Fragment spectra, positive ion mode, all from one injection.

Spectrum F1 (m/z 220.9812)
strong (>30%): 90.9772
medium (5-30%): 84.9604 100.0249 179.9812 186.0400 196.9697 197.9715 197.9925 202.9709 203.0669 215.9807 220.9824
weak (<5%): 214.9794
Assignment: Likely inorganic or metal-containing ion. Estimated probability 0.80. RT = 33 s

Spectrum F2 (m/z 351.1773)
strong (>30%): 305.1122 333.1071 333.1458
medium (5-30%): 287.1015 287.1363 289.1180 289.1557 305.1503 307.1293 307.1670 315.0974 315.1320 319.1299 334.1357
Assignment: Not annotated. RT = 38 s

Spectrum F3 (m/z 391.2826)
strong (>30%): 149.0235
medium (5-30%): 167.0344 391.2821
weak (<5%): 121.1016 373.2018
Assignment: Tentative formulas, best first: C24H39O4+, score 0.16. RT = 537 s

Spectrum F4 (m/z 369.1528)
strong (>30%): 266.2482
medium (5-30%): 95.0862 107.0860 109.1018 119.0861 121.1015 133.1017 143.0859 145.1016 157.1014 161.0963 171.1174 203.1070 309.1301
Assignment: Small ions: 171.1174 C13H15+, 157.1014 C12H13+, 145.1016 C11H13+, 143.0859 C11H11+, 133.1017 C10H13+, 121.1015 C9H13+, 119.0861 C9H11+, 109.1018 C8H13+, 107.0860 C8H11+, 95.0862 C7H11+. RT = 573 s

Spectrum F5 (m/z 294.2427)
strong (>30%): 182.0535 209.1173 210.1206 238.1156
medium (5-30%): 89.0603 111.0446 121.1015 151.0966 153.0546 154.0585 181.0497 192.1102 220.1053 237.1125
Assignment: Tentative composition C18H32NO2+. This ion alone may not settle the call. Some main peaks are unassigned, so the spectrum may be mixed. RT = 608 s

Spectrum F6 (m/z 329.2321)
strong (>30%): 81.0706 [C6H9+] 93.0704 [C7H9+] 95.0860 [C7H11+] 109.1016 [C8H13+] 111.0445 [C6H7O2+] 115.0757 [C6H11O2+] 129.0546 [C6H9O3+] 133.1013 [C10H13+] 143.0701 [C7H11O3+] 161.0812 [C7H13O4+] 269.1570 269.1877 297.1853 311.2004
Assignment: Tentative composition C18H33O5+. Estimated probability 0.60. RT = 635 s

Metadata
Source given for the study: environmental samples
Instrument: Q Exactive
Preparation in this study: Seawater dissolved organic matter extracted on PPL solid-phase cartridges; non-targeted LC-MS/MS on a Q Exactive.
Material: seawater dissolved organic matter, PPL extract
Extract: PPL solid-phase extraction
Setting: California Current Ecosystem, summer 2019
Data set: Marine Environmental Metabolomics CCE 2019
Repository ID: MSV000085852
